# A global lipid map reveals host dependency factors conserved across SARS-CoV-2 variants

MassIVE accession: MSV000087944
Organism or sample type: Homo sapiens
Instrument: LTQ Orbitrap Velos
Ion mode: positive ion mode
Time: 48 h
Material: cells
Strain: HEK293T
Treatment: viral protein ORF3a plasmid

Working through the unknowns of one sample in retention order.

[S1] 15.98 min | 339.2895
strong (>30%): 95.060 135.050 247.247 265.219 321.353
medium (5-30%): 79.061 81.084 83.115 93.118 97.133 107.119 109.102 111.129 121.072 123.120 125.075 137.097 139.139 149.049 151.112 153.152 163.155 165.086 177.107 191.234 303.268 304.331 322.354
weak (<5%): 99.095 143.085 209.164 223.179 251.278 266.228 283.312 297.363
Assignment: Ion formula C21H39O3+; adduct and structure open. This scan alone may not settle the call. Much of the strong signal is not assigned to this ion.

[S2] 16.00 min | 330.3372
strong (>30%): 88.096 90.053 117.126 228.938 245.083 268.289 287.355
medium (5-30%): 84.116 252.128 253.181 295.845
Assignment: Ion formula probably C20H44NO2+. Much of the strong signal is not assigned to this ion.

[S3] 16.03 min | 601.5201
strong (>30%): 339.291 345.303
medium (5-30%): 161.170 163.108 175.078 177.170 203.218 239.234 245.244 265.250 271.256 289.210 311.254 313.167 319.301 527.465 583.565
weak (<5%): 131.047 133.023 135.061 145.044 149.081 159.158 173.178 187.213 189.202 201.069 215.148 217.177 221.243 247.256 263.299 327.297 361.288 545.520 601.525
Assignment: Fragments: 319.301 C22H39O+, 149.081 C6H13O4+. Ion formula probably C39H69O4+.

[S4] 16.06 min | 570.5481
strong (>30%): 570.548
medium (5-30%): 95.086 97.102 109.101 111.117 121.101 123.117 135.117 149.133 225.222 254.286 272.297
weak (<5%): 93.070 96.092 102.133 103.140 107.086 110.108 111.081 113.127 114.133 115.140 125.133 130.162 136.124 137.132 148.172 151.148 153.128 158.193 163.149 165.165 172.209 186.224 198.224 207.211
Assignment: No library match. No confident formula. Low-mass fragments fit 149.133 C11H17+, 135.117 C10H15+, 123.117 C9H15+, 121.101 C9H13+, 111.117 C8H15+, 109.101 C8H13+, 97.102 C7H13+, 95.086 C7H11+.

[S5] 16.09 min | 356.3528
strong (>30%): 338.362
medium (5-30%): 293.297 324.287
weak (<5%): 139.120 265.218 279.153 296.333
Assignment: Ion formula C22H46NO2+; adduct and structure open. Much of the strong signal is not assigned to this ion.

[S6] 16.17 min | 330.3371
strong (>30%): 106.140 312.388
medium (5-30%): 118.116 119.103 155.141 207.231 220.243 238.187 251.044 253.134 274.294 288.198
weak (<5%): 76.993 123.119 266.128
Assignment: Ion formula probably C20H44NO2+. Much of the strong signal is not assigned to this ion.

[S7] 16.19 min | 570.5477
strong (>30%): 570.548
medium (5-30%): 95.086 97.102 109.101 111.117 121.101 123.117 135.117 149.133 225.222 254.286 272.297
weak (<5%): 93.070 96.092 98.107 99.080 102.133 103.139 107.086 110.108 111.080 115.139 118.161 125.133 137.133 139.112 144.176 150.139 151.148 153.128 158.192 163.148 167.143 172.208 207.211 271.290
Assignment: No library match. No confident formula. Low-mass fragments fit 149.133 C11H17+, 135.117 C10H15+, 123.117 C9H15+, 121.101 C9H13+, 111.117 C8H15+, 109.101 C8H13+, 97.102 C7H13+, 95.086 C7H11+.

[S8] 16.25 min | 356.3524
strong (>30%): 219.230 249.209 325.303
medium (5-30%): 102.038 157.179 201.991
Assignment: Ion formula probably C22H46NO2+. Much of the strong signal is not assigned to this ion.

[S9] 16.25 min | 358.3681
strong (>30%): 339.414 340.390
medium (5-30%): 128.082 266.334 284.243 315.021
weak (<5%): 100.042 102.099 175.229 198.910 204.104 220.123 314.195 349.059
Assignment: Ion formula probably C22H48NO2+.

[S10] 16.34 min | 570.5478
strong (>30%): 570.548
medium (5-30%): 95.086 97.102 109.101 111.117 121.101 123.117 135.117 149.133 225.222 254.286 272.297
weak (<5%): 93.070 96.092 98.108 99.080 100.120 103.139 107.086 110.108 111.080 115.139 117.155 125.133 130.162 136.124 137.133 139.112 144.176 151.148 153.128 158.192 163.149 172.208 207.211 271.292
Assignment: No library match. No confident formula. Low-mass fragments fit 149.133 C11H17+, 135.117 C10H15+, 123.117 C9H15+, 121.101 C9H13+, 111.117 C8H15+, 109.101 C8H13+, 97.102 C7H13+, 95.086 C7H11+.

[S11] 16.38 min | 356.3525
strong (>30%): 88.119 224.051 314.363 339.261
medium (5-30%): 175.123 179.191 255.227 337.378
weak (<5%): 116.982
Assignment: Ion formula probably C22H46NO2+.

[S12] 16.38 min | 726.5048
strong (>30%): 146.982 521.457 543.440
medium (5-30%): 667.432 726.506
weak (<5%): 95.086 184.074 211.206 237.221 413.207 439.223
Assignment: Ion C38H74NNaO8P+, likely [M+Na]+ of C38H74NO8P; structure open. Class: Glycerophospholipids. Estimated probability 0.87.

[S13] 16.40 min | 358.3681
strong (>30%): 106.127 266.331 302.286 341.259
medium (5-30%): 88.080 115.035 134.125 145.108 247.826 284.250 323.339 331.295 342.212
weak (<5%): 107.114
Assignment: Ion formula probably C22H48NO2+. Much of the strong signal is not assigned to this ion.

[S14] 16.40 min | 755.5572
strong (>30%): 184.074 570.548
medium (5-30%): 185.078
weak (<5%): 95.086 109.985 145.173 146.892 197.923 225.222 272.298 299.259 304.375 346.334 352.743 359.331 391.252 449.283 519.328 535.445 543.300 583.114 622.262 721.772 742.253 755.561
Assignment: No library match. Ranked ion formulas (unconfirmed): C45H75N2O7+ 0.22.

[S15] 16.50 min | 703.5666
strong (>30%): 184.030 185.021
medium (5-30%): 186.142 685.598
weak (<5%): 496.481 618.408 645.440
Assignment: Ion formula probably C47H75O4+. This scan alone may not settle the call.

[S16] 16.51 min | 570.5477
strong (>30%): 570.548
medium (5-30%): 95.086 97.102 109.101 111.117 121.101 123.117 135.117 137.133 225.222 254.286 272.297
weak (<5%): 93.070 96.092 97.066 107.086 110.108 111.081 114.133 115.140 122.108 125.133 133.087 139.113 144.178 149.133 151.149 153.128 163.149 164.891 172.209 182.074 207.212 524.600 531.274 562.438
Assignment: Ion formula probably C35H72NO4+. This scan alone may not settle the call. Estimated probability 0.65.
